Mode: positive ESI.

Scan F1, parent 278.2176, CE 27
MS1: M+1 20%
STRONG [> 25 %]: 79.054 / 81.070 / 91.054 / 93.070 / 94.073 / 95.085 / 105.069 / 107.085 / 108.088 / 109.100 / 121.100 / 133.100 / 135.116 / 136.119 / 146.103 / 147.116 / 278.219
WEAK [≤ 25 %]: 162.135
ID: Ion formula probably C18H29O2+. What was isolated is the M+1 isotope of that ion. Confidence 0.90. Elutes at 83 s.

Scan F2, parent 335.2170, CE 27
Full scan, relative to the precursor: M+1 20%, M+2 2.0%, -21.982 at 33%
STRONG [> 25 %]: 335.217 [precursor]
WEAK [≤ 25 %]: 81.069 [C6H9+] / 93.069 [C7H9+] / 95.085 [C7H11+] / 105.069 [C8H9+] / 107.085 [C8H11+] / 109.101 [C8H13+] / 121.101 [C9H13+] / 123.116 [C9H15+] / 133.100 [C10H13+] / 135.116 [C10H15+] / 195.098 [C9H16NaO3+ (loss of C9H16O)]
ID: Ion formula probably C18H32NaO4+. Confidence 0.65. Elutes at 83 s.

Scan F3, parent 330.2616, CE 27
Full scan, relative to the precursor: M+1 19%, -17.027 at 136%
STRONG [> 25 %]: 81.070 [C6H9+] / 93.069 [C7H9+] / 95.085 [C7H11+] / 97.101 [C7H13+] / 101.059 [C5H9O2+] / 107.085 [C8H11+] / 109.101 [C8H13+] / 113.096 [C7H13O+] / 119.085 [C9H11+] / 121.101 [C9H13+] / 125.095 [C8H13O+] / 133.100 [C10H13+ (loss of C8H23NO4)] / 135.116 [C10H15+ (loss of C8H21NO4)] / 139.111 [C9H15O+ (loss of C9H21NO3)] / 147.116 [C11H15+ (loss of C7H21NO4)] / 149.132 [C11H17+ (loss of C7H19NO4)] / 256.262 [C16H34NO+ (loss of C2H2O3)] / 277.214 [C18H29O2+ (loss of 2 H2O + NH3)]
ID: Ion formula probably C18H36NO4+. This ion alone may not settle the call. Confidence 0.83. Elutes at 84 s.

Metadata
Organism: Helicoverpa armigera
Mass spectrometer: Thermo Fusion Tribrid Orbitrap
Sample metadata: medium: artificial diet; material: whole larvae; method: positive mode; time: mid response (12-24 h); treatment: artificial diet (control); chromatography: Reversed phase; ACQUITY UPLC HSS T3 (100 x 2.1mm,1.8um)
Study: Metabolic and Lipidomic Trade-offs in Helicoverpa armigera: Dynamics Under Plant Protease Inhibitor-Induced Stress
